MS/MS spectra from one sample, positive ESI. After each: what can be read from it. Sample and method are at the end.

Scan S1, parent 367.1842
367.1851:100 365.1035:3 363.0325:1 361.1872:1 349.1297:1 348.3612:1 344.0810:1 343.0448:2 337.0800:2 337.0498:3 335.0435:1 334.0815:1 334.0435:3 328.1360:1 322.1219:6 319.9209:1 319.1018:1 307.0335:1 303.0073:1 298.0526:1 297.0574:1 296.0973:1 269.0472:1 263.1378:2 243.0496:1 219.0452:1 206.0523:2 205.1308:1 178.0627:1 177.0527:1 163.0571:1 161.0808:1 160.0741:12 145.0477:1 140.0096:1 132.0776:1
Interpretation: Ion formula C18H27N2O6+; adduct and structure open. A better scan would help confirm this. Observed at 0.7 min.

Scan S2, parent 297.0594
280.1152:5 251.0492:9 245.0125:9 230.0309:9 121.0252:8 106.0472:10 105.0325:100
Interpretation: Likely formula C13H12O8 ([M+H]+, ion C13H13O8+). A better scan would help confirm this. Estimated probability 0.72. Observed at 0.8 min.
Chance of each structure for C13H12O8 [M+H]+: 0.08 2-(2-benzoyloxy-2-oxoethyl)-2-hydroxybutanedioic acid, O=C(O)CC(O)(CC(=O)OC(=O)c1ccccc1)C(=O)O; 0.05 2-benzoyloxypropane-1,2,3-tricarboxylic acid, O=C(O)CC(CC(=O)O)(OC(=O)c1ccccc1)C(=O)O; 0.87 none of these
Annotated peaks: 105.0325 C7H5O+

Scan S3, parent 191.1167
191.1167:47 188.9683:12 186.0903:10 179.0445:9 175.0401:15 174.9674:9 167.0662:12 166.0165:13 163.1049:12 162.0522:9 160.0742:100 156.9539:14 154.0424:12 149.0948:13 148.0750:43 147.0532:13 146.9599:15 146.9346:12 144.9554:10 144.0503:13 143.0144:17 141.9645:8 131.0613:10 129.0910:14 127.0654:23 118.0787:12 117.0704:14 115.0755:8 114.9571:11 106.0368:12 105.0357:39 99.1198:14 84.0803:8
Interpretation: Ion formula C11H15N2O+; adduct and structure open. A better scan would help confirm this. Observed at 0.8 min.

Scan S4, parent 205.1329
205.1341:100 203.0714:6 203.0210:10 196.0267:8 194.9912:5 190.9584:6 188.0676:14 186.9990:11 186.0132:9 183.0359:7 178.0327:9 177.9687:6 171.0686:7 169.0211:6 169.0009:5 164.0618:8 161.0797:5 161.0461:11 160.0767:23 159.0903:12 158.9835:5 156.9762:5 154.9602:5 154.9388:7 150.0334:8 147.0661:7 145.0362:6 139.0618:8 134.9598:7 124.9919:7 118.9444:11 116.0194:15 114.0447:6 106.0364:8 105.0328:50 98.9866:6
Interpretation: Best ion formula, uncertain: C12H17N2O+. A better scan would help confirm this. Observed at 1.0 min.

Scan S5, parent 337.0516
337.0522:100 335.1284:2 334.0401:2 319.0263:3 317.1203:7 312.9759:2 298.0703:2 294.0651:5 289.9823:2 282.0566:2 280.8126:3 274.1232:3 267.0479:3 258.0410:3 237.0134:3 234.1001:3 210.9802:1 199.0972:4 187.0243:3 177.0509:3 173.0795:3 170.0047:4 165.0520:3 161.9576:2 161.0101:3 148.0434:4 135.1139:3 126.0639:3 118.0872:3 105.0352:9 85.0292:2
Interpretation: Ion formula C13H14NaO9+; adduct and structure open. This ion alone may not settle the call. Observed at 1.1 min.

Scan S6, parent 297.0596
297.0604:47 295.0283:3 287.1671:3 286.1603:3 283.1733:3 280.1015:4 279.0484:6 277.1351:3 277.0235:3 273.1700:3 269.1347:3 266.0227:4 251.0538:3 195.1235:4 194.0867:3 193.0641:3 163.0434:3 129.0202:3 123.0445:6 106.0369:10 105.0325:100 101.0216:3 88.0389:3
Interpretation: Likely formula C13H12O8 ([M+H]+, ion C13H13O8+). A better scan would help confirm this. Estimated probability 0.72. Observed at 1.1 min.
Chance of each structure for C13H12O8 [M+H]+: 0.08 2-(2-benzoyloxy-2-oxoethyl)-2-hydroxybutanedioic acid, O=C(O)CC(O)(CC(=O)OC(=O)c1ccccc1)C(=O)O; 0.05 2-benzoyloxypropane-1,2,3-tricarboxylic acid, O=C(O)CC(CC(=O)O)(OC(=O)c1ccccc1)C(=O)O; 0.87 none of these
Annotated peaks: 105.0325 C7H5O+; 123.0445 C7H7O2+; 279.0484 C13H11O7+; 297.0604 C13H13O8+ precursor

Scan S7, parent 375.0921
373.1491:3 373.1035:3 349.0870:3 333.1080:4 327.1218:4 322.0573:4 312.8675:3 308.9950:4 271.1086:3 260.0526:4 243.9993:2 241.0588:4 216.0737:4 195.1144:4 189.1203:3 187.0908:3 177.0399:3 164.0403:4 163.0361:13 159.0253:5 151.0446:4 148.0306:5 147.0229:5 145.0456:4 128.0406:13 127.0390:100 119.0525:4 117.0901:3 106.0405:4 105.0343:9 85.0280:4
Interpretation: Likely formula C15H18O11 ([M+H]+, ion C15H19O11+). A better scan would help confirm this. Estimated probability 0.92. Observed at 1.2 min.
Chance of each structure for C15H18O11 [M+H]+: 0.18 Cc1occc(=O)c1OC1OC(COC(=O)CC(=O)O)C(O)C(O)C1O (in silico); 0.82 none of these
Annotated peaks: 85.0280 C4H5O2+; 105.0343 C7H5O+; 127.0390 C6H7O3+

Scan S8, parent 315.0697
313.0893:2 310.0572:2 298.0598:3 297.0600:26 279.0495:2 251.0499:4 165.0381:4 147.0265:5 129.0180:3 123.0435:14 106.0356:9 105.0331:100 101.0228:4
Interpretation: [M+H]+ of C13H14O9; best candidate, uncertain: 2-benzoyloxy-3,4,5-trihydroxyhexanedioic acid, O=C(OC(C(=O)O)C(O)C(O)C(O)C(=O)O)c1ccccc1. Estimated probability 0.64. Observed at 1.2 min.
Chance of each structure for C13H14O9 [M+H]+: 0.64 2-benzoyloxy-3,4,5-trihydroxyhexanedioic acid, O=C(OC(C(=O)O)C(O)C(O)C(O)C(=O)O)c1ccccc1; 0.36 none of these
Annotated peaks: 105.0331 C7H5O+; 123.0435 C7H7O2+; 165.0381 C5H9O6+; 297.0600 C13H13O8+

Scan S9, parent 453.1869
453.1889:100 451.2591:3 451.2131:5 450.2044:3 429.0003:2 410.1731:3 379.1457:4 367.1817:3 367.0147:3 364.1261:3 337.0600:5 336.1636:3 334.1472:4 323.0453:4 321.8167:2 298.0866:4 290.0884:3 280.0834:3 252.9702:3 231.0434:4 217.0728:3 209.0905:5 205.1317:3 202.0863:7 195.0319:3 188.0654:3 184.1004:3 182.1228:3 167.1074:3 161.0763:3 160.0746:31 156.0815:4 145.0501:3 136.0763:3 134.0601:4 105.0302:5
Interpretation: Likely formula C21H28N2O9 ([M+H]+, ion C21H29N2O9+). A better scan would help confirm this. Estimated probability 0.92. Observed at 1.3 min.
Annotated peaks: 105.0302 C2H5N2O3+; 134.0601 C8H8NO+; 136.0763 C8H10NO+; 145.0501 C6H9O4+; 156.0815 C11H10N+; 160.0746 C10H10NO+; 167.1074 C10H15O2+; 202.0863 C12H12NO2+; 205.1317 C12H17N2O+; 209.0905 C10H13N2O3+; 334.1472 C14H24NO8+; 379.1457 C18H23N2O7+; 453.1889 C21H29N2O9+ precursor

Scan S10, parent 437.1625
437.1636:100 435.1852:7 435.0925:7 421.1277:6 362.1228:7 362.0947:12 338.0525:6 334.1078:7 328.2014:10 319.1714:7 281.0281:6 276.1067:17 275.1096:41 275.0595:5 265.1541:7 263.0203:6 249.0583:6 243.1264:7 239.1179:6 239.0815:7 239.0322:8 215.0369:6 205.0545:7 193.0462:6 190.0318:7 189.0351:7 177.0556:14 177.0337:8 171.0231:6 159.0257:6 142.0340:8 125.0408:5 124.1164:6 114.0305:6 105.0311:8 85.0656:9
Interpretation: Ion formula C16H30NaO12+; adduct and structure open. This ion alone may not settle the call. Observed at 1.3 min.

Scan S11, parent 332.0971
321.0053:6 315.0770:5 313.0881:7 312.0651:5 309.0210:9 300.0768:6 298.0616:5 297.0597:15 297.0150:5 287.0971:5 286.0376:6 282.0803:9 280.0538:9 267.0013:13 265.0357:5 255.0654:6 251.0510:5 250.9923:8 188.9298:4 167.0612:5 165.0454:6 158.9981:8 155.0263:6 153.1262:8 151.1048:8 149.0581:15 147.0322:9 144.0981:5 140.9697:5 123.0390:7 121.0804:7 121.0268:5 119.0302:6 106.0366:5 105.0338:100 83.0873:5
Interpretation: Likely formula C13H14O9 ([M+NH4]+, ion C13H18NO9+). A better scan would help confirm this. Estimated probability 0.93. Observed at 1.4 min.
Chance of each structure for C13H14O9 [M+NH4]+: 0.45 2-benzoyloxy-3,4,5-trihydroxyhexanedioic acid, O=C(OC(C(=O)O)C(O)C(O)C(O)C(=O)O)c1ccccc1; 0.04 O=C(OC(C(O)C(=O)O)C(O)C(O)C(=O)O)c1ccccc1 (in silico); 0.51 none of these
Annotated peaks: 105.0338 C7H5O+; 121.0268 C7H5O2+; 149.0581 C9H9O2+; 153.1262 C10H17O+; 265.0357 C12H9O7+; 282.0803 C9H16NO9+; 297.0597 C13H13O8+

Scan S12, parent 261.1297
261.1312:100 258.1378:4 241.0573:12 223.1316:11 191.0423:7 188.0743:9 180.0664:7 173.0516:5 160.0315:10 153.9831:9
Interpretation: Ion formula C10H22NaO6+; adduct and structure open. This ion alone may not settle the call. Observed at 1.4 min.

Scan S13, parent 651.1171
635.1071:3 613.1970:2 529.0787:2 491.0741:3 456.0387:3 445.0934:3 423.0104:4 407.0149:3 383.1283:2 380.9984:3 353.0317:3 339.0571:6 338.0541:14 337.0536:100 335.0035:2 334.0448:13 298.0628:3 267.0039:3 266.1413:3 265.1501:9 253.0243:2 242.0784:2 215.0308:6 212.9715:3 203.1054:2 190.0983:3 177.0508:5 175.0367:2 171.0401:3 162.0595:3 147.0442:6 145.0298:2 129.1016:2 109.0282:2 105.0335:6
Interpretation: Best ion formula, uncertain: C26H28NaO18+. A better scan would help confirm this. Estimated probability 0.76. Observed at 1.4 min.
Annotated peaks: 105.0335 C7H5O+; 147.0442 C9H7O2+; 177.0508 C8H10NaO3+; 215.0308 C10H8NaO4+

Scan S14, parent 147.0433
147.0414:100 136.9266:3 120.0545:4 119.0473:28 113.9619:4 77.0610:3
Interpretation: Precursor loses CO to 119.0473. Candidate ion formulas, none certain: C9H7O2+, score 0.65. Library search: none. Observed at 1.4 min.

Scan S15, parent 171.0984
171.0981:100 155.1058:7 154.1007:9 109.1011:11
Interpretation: Best ion formula, uncertain: C7H16NaO3+. This ion alone may not settle the call. Observed at 1.4 min.

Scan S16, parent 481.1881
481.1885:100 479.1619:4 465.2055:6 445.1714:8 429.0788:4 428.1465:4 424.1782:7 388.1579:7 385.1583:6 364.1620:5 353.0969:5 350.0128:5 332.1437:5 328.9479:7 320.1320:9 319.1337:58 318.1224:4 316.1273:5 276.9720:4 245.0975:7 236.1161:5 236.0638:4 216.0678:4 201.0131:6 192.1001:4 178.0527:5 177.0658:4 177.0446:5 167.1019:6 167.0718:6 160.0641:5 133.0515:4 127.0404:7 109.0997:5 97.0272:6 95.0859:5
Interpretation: Best ion formula, uncertain: C18H34NaO13+. This ion alone may not settle the call. Estimated probability 0.70. Observed at 1.4 min.
Annotated peaks: 95.0859 C7H11+; 319.1337 C12H24NaO8+; 481.1885 C18H34NaO13+ precursor

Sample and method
Organism: Citrus sinensis
Instrument: maXis 4G
Sample: extract: ethanol (100%); material: leaf
Data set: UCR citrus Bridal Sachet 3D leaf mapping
Keywords: citrus, orange, HLB, greening, leaf
